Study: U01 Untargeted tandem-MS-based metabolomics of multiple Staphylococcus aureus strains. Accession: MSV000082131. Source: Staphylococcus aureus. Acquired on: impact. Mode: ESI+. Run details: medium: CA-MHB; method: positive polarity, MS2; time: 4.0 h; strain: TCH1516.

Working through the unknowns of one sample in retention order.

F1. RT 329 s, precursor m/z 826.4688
211.182 = 27 C12H23N2O+
227.103 = 32
229.156 = 23 C11H21N2O3+
239.177 = 62 C13H23N2O2+
245.116 = 31
344.182 = 100
345.185 = 22
483.297 = 33
588.302 = 60
826.471 = 22 C42H64N7O10+ precursor
ID: C42H64N7O10+; most likely C42H63N7O10 as [M+H]+. No structure assigned. Likely class: Carboxylic acids and derivatives. Confidence 0.79.

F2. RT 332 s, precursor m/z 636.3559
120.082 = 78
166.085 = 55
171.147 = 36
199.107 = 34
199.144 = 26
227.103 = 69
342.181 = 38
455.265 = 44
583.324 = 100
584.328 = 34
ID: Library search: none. No formula scored well. Low-mass fragments fit 120.082 C8H10N+.

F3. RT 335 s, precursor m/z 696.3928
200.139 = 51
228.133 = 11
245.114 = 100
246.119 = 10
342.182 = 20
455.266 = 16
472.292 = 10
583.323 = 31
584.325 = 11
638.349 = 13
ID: Ion formula probably C36H58NO12+. This spectrum alone may not be enough to confirm it.

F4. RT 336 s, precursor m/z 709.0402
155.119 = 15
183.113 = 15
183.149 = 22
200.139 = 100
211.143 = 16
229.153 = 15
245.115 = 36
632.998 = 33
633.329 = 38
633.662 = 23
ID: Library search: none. No formula scored well. Low-mass fragments fit 155.119 C8H15N2O+.

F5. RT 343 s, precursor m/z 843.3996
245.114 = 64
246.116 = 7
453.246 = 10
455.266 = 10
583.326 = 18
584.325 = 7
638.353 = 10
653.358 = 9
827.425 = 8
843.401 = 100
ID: Ion formula probably C41H56N8NaO10+. This ion alone may not settle the call. Confidence 0.67.

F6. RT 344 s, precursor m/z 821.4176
245.118 = 23 C15H17O3+
337.223 = 19
360.190 = 18
365.217 = 23
429.217 = 20
457.209 = 24
473.276 = 46
474.282 = 18
793.432 = 31
821.421 = 100 C41H57N8O10+ precursor
ID: C41H57N8O10+; most likely C41H56N8O10 as [M+H]+. No structure assigned. A better scan would help confirm this. Confidence 0.73.

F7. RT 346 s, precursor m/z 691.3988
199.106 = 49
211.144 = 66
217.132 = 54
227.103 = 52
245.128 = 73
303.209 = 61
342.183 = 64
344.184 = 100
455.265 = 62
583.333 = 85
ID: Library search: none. No formula scored well.

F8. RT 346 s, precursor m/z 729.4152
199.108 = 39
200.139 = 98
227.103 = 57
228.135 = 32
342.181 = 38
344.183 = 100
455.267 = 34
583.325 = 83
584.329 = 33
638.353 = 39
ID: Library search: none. No formula scored well. Mass differences fit C3H9NO2 to 638.353.

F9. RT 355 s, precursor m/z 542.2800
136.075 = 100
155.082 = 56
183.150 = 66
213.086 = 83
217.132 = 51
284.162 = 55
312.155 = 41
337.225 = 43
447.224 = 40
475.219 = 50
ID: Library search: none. No formula scored well.

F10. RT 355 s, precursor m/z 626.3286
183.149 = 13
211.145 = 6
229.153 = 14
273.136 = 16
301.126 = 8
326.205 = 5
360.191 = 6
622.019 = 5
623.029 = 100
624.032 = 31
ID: C31H44N7O7+; most likely C31H43N7O7 as [M+H]+. No structure assigned. Much of the strong signal is not assigned to this ion.

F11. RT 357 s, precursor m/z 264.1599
91.054 = 4 C7H7+
103.053 = 19 C8H7+
107.050 = 8 C7H7O+
120.030 = 5
120.081 = 100 C8H10N+
121.081 = 10
149.057 = 7
166.079 = 13
207.036 = 9
225.043 = 7
ID: C15H22NO3+; most likely C15H21NO3 as [M+H]+. No structure assigned. Likely class: Carboxylic acids and derivatives. A better scan would help confirm this. Confidence 0.92.
Chance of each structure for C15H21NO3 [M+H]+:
  Phe-C6:0, CCCCCC(=O)NC(Cc1ccccc1)C(=O)O 0.12
  other 0.88

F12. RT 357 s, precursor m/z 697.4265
227.101 = 17 C10H15N2O4+
229.156 = 100 C11H21N2O3+
230.158 = 13
231.125 = 43 C12H15N4O+
245.117 = 12 C15H17O3+
259.121 = 50
260.122 = 11
473.278 = 77
474.278 = 29
622.030 = 13
ID: C37H57N6O7+; most likely C37H56N6O7 as [M+H]+. No structure assigned. Likely class: Polypeptides. A better scan would help confirm this. Confidence 0.88.

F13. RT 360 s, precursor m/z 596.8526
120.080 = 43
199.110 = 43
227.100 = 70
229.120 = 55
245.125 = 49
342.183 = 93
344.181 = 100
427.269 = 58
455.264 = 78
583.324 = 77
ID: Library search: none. No formula scored well.

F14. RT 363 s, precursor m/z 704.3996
188.143 = 38 C13H18N+
233.128 = 67 C13H17N2O2+
261.125 = 75 C14H17N2O3+
279.134 = 21 C14H19N2O4+
301.228 = 100 C19H29N2O+
302.230 = 22
329.223 = 62 C20H29N2O2+
330.226 = 14
376.188 = 44
377.187 = 14
ID: C39H54N5O7+; most likely C39H53N5O7 as [M+H]+. No structure assigned. Confidence 0.82.

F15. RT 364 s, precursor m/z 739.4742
229.156 = 22 C11H21N2O3+
239.212 = 13 C14H27N2O+
245.128 = 7 C14H17N2O2+
267.208 = 9
273.136 = 5
301.132 = 7
376.224 = 14
398.183 = 5
473.277 = 100
474.280 = 33
ID: C40H63N6O7+; most likely C40H62N6O7 as [M+H]+. No structure assigned. A better scan would help confirm this. Confidence 0.81.
